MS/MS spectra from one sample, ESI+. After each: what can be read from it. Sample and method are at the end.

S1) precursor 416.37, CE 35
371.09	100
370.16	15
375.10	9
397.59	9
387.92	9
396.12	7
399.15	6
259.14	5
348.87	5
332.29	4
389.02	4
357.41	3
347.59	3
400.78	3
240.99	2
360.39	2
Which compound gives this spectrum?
Tentative composition C24H50NO4+. This spectrum alone may not be enough to confirm it. tR 10.8 min.

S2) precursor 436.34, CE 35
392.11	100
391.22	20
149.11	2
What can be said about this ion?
Tentative composition C26H46NO4+. This spectrum alone may not be enough to confirm it. tR 10.8 min.

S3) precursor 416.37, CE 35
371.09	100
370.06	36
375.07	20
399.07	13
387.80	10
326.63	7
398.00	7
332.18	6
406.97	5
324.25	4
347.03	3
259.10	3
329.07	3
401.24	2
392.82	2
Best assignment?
Tentative composition C24H50NO4+. This spectrum alone may not be enough to confirm it. tR 10.8 min.

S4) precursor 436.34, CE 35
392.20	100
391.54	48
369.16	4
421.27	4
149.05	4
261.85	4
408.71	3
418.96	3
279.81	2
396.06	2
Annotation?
Tentative composition C26H46NO4+. This spectrum alone may not be enough to confirm it. tR 10.8 min.

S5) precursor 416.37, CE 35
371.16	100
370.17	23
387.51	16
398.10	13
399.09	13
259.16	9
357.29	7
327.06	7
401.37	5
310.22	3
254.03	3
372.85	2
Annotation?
Tentative composition C24H50NO4+. This spectrum alone may not be enough to confirm it. tR 10.8 min.

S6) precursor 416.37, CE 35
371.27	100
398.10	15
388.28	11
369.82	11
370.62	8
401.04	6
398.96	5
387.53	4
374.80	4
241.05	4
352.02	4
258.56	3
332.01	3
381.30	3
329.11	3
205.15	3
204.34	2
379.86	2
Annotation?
Tentative composition C24H50NO4+. This spectrum alone may not be enough to confirm it. tR 10.9 min.

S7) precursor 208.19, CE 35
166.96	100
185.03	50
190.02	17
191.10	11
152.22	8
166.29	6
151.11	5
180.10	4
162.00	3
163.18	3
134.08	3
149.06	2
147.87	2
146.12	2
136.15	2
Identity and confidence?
Tentative composition C10H26NO3+. This spectrum alone may not be enough to confirm it. tR 10.9 min.

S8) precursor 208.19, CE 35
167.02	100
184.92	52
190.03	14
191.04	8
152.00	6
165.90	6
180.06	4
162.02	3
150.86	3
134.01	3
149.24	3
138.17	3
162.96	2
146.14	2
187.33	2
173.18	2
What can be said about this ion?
Tentative composition C10H26NO3+. This spectrum alone may not be enough to confirm it. tR 10.9 min.

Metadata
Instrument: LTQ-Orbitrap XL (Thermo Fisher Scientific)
Sample: a blank or control run
Project: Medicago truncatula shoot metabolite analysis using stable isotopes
